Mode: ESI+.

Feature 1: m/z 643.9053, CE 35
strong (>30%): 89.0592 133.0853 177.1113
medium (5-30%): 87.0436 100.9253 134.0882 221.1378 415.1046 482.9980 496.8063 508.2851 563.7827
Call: No confident formula. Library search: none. The spectrum may be mixed. It comes off at 0.2 min.

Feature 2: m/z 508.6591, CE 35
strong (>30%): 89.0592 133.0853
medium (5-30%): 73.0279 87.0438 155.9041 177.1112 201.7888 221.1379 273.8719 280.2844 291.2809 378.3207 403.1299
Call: No confident formula. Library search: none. The spectrum may be mixed. It comes off at 0.2 min.

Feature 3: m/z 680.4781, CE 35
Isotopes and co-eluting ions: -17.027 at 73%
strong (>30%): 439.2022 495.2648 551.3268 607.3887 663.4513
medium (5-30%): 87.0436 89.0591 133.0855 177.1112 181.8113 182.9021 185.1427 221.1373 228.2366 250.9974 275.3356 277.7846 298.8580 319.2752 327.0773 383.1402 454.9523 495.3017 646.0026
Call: [M+NH4]+ of C42H63O4P; best candidate, uncertain: Tris(2,4-di-tert-butylphenyl)phosphate, CC(C)(C)c1ccc(OP(=O)(Oc2ccc(C(C)(C)C)cc2C(C)(C)C)Oc2ccc(C(C)(C)C)cc2C(C)(C)C)c(C(C)(C)C)c1. (p = 0.52). It comes off at 0.2 min.
Peak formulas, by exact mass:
327.0773 C18H16O4P+
439.2022 C26H32O4P+
495.2648 C30H40O4P+
551.3268 C34H48O4P+
607.3887 C38H56O4P+ loss of C4H11N
663.4513 C42H64O4P+ loss of NH3
Ranked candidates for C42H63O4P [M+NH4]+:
Tris(2,4-di-tert-butylphenyl)phosphate, CC(C)(C)c1ccc(OP(=O)(Oc2ccc(C(C)(C)C)cc2C(C)(C)C)Oc2ccc(C(C)(C)C)cc2C(C)(C)C)c(C(C)(C)C)c1: 52%
other: 48%

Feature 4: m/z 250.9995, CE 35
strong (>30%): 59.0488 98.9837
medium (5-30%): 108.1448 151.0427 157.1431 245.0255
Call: Likely Bis-(1-chloro-2-propyl) phosphate, CC(CCl)OP(=O)(O)OC(C)CCl (C6H13Cl2O4P, [M+H]+). Class: Organic phosphoric acids and derivatives. (p = 0.70) The spectrum may be mixed. It comes off at 0.2 min.
Peak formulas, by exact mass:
59.0488 C3H7O+
Ranked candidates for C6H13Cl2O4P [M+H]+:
Bis-(1-chloro-2-propyl) phosphate, CC(CCl)OP(=O)(O)OC(C)CCl: 70%
other: 30%

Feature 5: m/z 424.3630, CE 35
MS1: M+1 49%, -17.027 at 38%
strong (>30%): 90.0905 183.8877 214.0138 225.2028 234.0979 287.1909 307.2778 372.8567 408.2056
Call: Tentative composition C22H50NO6+. This scan alone may not settle the call. Some main peaks are unassigned, so the spectrum may be mixed. It comes off at 0.2 min.

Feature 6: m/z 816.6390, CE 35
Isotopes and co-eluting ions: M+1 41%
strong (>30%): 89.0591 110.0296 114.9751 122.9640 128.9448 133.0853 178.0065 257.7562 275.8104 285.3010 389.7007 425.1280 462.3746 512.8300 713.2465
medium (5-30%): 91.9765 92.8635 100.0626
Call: No confident formula. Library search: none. It comes off at 0.2 min.

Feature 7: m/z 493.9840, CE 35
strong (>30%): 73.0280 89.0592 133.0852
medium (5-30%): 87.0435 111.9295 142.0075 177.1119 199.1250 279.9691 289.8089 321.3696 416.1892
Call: No confident formula. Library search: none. The spectrum may be mixed. It comes off at 0.2 min.

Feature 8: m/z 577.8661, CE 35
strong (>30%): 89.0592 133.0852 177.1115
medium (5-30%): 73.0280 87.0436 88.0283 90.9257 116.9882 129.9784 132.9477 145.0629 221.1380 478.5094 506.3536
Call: No confident formula. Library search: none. The spectrum may be mixed. It comes off at 0.3 min.

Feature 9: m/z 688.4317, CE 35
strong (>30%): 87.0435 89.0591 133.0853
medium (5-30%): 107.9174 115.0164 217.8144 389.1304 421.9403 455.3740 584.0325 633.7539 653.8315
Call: No confident formula. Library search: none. The spectrum may be mixed. It comes off at 0.3 min.

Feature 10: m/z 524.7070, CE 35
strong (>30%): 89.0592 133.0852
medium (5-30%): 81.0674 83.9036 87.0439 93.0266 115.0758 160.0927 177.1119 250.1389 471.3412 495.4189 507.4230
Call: No confident formula. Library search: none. The spectrum may be mixed. It comes off at 0.3 min.

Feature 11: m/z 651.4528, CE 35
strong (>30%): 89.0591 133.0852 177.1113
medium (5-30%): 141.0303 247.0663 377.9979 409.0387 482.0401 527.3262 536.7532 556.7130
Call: No confident formula. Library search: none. The spectrum may be mixed. It comes off at 0.3 min.

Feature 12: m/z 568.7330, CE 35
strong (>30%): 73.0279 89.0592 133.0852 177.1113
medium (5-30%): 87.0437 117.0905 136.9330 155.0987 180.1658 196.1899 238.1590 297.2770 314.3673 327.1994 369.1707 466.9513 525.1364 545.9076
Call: No confident formula. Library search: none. The spectrum may be mixed. It comes off at 0.3 min.

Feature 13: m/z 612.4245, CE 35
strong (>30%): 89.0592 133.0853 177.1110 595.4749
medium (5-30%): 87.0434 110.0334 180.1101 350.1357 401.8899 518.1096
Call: Tentative composition C37H58NO6+. (p = 0.51). It comes off at 0.4 min.
Peak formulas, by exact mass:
87.0434 C4H7O2+

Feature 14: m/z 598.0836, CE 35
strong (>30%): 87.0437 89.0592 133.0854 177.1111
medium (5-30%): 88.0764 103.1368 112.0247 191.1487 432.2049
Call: No confident formula. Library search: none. The spectrum may be mixed. It comes off at 0.4 min.

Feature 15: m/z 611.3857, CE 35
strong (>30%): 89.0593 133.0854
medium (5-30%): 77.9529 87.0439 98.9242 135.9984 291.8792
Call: No confident formula. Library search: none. The spectrum may be mixed. It comes off at 0.4 min.

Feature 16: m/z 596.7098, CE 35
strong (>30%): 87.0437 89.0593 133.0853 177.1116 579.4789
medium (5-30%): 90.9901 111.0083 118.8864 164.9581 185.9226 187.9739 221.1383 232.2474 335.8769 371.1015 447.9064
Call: No confident formula. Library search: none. The spectrum may be mixed. It comes off at 0.4 min.

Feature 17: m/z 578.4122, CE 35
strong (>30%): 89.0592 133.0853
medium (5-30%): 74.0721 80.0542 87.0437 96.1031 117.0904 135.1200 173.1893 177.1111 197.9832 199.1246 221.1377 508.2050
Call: No confident formula. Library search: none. The spectrum may be mixed. It comes off at 0.4 min.

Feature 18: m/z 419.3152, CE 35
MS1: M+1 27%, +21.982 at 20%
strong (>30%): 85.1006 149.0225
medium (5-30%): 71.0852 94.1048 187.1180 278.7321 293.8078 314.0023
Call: Likely Diisononyl phthalate, CC(C)CCCCCCOC(=O)c1ccccc1C(=O)OCCCCCCC(C)C or a close isomer (C26H42O4, [M+H]+). Class: Benzene and substituted derivatives. (p = 0.80). It comes off at 0.4 min.
Peak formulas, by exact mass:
71.0852 C5H11+
85.1006 C6H13+
149.0225 C8H5O3+
Ranked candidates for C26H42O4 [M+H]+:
Diisononyl phthalate, CC(C)CCCCCCOC(=O)c1ccccc1C(=O)OCCCCCCC(C)C: 33%
Bis(3,5,5-trimethylhexyl) phthalate, CC(CCOC(=O)c1ccccc1C(=O)OCCC(C)CC(C)(C)C)CC(C)(C)C: 9%
bis(2,4-dimethylheptyl) benzene-1,2-dicarboxylate, CCCC(C)CC(C)COC(=O)c1ccccc1C(=O)OCC(C)CC(C)CCC: 5%
Dinonyl phthalate, CCCCCCCCCOC(=O)c1ccccc1C(=O)OCCCCCCCCC: 4%
other: 49%

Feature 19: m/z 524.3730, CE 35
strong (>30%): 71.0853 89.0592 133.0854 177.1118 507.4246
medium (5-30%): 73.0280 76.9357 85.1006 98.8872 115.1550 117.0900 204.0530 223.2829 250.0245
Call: No confident formula. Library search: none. The spectrum may be mixed. It comes off at 0.4 min.

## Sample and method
Source: Homo sapiens
MS platform: Obitrap ID-X Tribrid
Study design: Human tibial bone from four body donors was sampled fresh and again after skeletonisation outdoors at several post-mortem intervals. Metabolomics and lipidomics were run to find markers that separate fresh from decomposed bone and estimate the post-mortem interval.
Time: 872 days post-mortem
Decomposition stage: Skeletonised
Material: tibial bone
Clinical group: deceased body donor
Method: HILIC, positive ESI, metabolomics
Title: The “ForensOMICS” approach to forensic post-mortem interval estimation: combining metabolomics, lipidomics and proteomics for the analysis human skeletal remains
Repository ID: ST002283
